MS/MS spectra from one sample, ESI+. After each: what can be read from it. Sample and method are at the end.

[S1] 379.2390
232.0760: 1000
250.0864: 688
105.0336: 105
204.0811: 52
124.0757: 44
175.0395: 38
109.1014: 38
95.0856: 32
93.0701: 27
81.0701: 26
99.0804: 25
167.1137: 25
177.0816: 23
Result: Peaks explained: 250.0864 C16H12NO2+, 204.0811 C15H10N+, 124.0757 C7H10NO+, 105.0336 C7H5O+. Best structure, with high confidence: Octocrylene, CCCCC(CC)COC(=O)C(C#N)=C(c1ccccc1)c1ccccc1 (C24H27NO2, [M+NH4]+). Some main peaks are unassigned, so the spectrum may be mixed. tR 436 s.

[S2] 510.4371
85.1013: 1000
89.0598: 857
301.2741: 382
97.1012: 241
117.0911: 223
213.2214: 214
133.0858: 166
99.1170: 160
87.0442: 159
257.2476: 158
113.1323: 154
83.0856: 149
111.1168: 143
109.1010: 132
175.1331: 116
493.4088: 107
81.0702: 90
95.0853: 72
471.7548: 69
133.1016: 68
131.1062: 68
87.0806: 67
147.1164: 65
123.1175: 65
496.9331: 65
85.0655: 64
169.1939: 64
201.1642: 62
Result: Precursor loses NH3 to 493.4088. Tentatively CCCCCCCCCCCCCCCOCCOCCOCCOCCOCCOCCO or a related isomer (C27H56O7, [M+NH4]+). Likely class: Organooxygen compounds. (p = 0.52). tR 444 s.

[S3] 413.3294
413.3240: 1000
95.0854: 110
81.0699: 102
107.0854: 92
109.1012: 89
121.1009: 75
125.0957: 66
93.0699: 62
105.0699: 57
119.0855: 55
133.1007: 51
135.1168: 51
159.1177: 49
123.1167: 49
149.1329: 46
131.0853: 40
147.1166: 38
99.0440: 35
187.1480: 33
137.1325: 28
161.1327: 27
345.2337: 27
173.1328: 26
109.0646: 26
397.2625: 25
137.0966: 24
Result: By mass alone: 121.1009 C9H13+, 109.1012 C8H13+, 107.0854 C8H11+, 95.0854 C7H11+, 81.0699 C6H9+. No formula scored well. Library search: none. tR 436 s.

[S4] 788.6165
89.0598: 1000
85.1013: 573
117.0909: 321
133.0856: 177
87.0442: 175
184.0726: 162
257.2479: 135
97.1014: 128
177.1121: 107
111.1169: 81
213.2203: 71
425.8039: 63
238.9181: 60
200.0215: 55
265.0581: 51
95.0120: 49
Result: By mass alone: 117.0909 C6H13O2+, 97.1014 C7H13+, 89.0598 C4H9O2+, 87.0442 C4H7O2+, 85.1013 C6H13+. Possible markers: 89.0598 (polyethylene glycol unit). No formula scored well. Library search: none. tR 441 s.

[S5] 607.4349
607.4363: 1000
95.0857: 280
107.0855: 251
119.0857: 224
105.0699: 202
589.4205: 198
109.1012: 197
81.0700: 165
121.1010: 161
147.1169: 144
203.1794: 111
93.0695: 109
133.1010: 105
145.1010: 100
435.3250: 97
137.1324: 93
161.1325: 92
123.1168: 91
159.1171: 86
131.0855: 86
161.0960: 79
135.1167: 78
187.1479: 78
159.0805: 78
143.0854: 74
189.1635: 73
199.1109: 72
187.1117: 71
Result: Tentative composition C39H59O5+. (p = 0.85). tR 439 s.

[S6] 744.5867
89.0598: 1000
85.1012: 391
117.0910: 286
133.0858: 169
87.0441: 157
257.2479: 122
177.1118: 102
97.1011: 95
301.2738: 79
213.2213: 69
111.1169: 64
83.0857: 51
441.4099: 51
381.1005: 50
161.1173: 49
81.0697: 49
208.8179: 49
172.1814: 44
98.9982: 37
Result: Tentatively CCCCCCCCCCCCCCCCOCCOCCOCCOCCOCCOCCOCCOCCOCCOCCOCCO or a related isomer (C38H78O12, [M+NH4]+). (p = 0.52). tR 443 s.

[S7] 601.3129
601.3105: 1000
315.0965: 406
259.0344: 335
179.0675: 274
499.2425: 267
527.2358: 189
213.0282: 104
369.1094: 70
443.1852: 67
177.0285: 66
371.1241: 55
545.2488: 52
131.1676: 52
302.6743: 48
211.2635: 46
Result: Precursor loses C4H8 to 545.2488. Likely formula C28H51O10P ([M+Na]+, ion C28H51NaO10P+). A better scan would help confirm this. (p = 0.75). tR 445 s.

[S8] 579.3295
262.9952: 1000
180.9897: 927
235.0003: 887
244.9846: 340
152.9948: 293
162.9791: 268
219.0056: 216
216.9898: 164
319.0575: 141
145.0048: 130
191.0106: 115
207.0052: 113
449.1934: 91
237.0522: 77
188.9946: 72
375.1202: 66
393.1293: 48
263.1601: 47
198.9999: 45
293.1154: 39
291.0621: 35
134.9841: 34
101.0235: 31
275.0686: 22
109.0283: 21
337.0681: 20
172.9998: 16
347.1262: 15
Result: Tentative composition C28H52O10P+. (p = 0.67). tR 444 s.

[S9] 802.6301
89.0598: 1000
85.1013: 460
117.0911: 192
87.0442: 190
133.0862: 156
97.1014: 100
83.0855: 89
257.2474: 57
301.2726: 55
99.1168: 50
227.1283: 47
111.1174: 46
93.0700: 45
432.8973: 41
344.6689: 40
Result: Assigned ions: 89.0598 C4H9O2+, 85.1013 C6H13+. Tentatively CCCCCCCCCCCCCCCCCOCCOCCOCCOCCOCCOCCOCCOCCOCCOCCOCCOCCO or a related isomer (C41H84O13, [M+NH4]+). Likely class: Organooxygen compounds. (p = 0.52). tR 456 s.

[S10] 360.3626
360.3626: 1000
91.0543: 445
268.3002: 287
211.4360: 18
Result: Cetalkonium, CCCCCCCCCCCCCCCC[N+](C)(C)Cc1ccccc1 or a close isomer (C25H46N, [M]+). (p = 0.97). tR 440 s.
Possible structures for C25H46N [M]+ (probability): Cetalkonium, CCCCCCCCCCCCCCCC[N+](C)(C)Cc1ccccc1 (0.97); other (0.03)

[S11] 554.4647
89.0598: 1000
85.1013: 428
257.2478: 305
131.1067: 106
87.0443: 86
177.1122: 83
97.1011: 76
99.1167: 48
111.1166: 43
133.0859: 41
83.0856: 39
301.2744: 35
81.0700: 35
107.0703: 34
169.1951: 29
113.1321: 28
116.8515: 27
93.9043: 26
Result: Main product ions: 257.2478 C16H33O2+, 85.1013 C6H13+. Likely formula C29H60O8 ([M+NH4]+, ion C29H64NO8+). (p = 0.99). tR 440 s.
Possible structures for C29H60O8 [M+NH4]+ (probability): CCCCCCCCCCCCOCCOCCOCCOCCOCCOCCOCCOC(C)C (0.30); CCCCCCCCCCCCOCCOCCOCCOCCOCCOCCOCCOCCC (in silico) (0.06); other (0.64)

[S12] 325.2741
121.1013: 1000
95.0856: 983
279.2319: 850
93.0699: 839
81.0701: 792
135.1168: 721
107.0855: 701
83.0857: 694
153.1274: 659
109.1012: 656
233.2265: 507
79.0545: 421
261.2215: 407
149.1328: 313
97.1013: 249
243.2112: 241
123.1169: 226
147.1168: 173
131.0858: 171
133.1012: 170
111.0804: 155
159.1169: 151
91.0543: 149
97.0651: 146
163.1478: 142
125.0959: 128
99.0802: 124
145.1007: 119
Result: Precursor loses C2H6O to 279.2319. Likely formula C20H36O3 ([M+H]+, ion C20H37O3+). Likely class: Fatty Acyls. (p = 0.99). tR 452 s.

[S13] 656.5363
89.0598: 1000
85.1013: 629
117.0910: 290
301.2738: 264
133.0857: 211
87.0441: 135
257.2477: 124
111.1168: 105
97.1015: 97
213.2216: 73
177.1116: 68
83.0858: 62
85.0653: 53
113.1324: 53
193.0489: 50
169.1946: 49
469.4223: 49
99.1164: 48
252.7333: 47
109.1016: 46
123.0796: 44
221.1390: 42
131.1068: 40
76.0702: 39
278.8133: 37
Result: By mass alone: 117.0910 C6H13O2+, 111.1168 C8H15+, 89.0598 C4H9O2+, 87.0441 C4H7O2+, 85.1013 C6H13+. Possible markers: 89.0598 (polyethylene glycol unit). No formula scored well. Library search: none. tR 449 s.

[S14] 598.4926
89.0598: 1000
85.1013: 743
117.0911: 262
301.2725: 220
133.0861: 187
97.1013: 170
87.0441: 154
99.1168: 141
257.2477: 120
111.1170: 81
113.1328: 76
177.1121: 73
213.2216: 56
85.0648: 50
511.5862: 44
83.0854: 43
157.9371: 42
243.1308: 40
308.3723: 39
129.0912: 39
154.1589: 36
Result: Peaks explained: 301.2725 C18H37O3+, 117.0911 C6H13O2+, 97.1013 C7H13+, 85.1013 C6H13+. Likely formula C31H64O9 ([M+NH4]+, ion C31H68NO9+). Likely class: Organooxygen compounds. (p = 0.98). tR 438 s.
Possible structures for C31H64O9 [M+NH4]+ (probability): CCCCCCCCCCCCOCCOCCOCCOCCOCCOCCOCCOCCOC(C)C (0.09); CCCCCCCCCCCCOCC(C)OCC(C)OCC(C)OCCOCCOCCOCCOCCO (0.04); other (0.87)

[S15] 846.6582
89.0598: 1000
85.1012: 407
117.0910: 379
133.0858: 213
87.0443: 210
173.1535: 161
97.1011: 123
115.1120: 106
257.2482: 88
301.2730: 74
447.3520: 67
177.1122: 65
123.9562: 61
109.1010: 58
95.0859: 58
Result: By mass alone: 133.0858 C6H13O3+, 117.0910 C6H13O2+, 89.0598 C4H9O2+, 87.0443 C4H7O2+, 85.1012 C6H13+. Possible markers: 133.0858 (polyethylene glycol unit), 89.0598 (polyethylene glycol unit). No formula scored well. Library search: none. tR 453 s.

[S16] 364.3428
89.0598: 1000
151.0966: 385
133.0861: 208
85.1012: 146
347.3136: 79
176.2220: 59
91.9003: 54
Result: Main product ions: 151.0966 C6H15O4+, 85.1012 C6H13+. Tentatively 2-[2-(2-tetradecoxyethoxy)ethoxy]ethanol, CCCCCCCCCCCCCCOCCOCCOCCO or a related isomer (C20H42O4, [M+NH4]+). (p = 0.61). tR 440 s.
Possible structures for C20H42O4 [M+NH4]+ (probability): 2-[2-(2-tetradecoxyethoxy)ethoxy]ethanol, CCCCCCCCCCCCCCOCCOCCOCCO (0.61); other (0.39)

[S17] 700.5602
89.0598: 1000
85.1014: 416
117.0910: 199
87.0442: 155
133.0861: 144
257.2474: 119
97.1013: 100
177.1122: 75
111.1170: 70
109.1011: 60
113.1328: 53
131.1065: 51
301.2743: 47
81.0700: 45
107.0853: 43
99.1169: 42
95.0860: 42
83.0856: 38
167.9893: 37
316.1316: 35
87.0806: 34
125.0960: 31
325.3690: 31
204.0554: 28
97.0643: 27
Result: Likely formula C36H74O11 ([M+NH4]+, ion C36H78NO11+). A better scan would help confirm this. (p = 0.80). tR 446 s.
Possible structures for C36H74O11 [M+NH4]+ (probability): CCCCCCCCCCCCCCCCOCCOCCOCCOCCOCCOCCOCCOCCOCCOCCO (0.36); other (0.64)

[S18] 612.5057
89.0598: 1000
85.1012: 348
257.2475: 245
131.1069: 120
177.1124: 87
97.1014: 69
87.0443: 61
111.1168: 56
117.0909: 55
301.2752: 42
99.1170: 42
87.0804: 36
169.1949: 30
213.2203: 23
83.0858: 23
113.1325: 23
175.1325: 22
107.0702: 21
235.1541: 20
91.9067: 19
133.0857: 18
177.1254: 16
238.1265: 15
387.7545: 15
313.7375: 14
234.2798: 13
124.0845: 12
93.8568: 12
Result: Tentatively CCCCCCCCCCCCCCCCOCCOCCOCCOCCOCCOCCOCCOCCO or a related isomer (C32H66O9, [M+NH4]+). (p = 0.52). tR 454 s.

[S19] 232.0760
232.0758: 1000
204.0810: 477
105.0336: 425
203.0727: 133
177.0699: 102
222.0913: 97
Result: Precursor loses CO to 204.0810. Likely 2-Cyano-3,3-diphenylacrylic acid, N#CC(C(=O)O)=C(c1ccccc1)c1ccccc1 (C16H11NO2, [M+H-H2O]+). Likely class: Benzene and substituted derivatives. (p = 0.80). tR 437 s.
Possible structures for C16H11NO2 [M+H-H2O]+ (probability): 2-Cyano-3,3-diphenylacrylic acid, N#CC(C(=O)O)=C(c1ccccc1)c1ccccc1 (0.80); other (0.20)

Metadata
Study organism: Homo sapiens
Instrument: Q Exactive
Run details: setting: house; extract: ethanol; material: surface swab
Dataset: Homechem LCMS data
MassIVE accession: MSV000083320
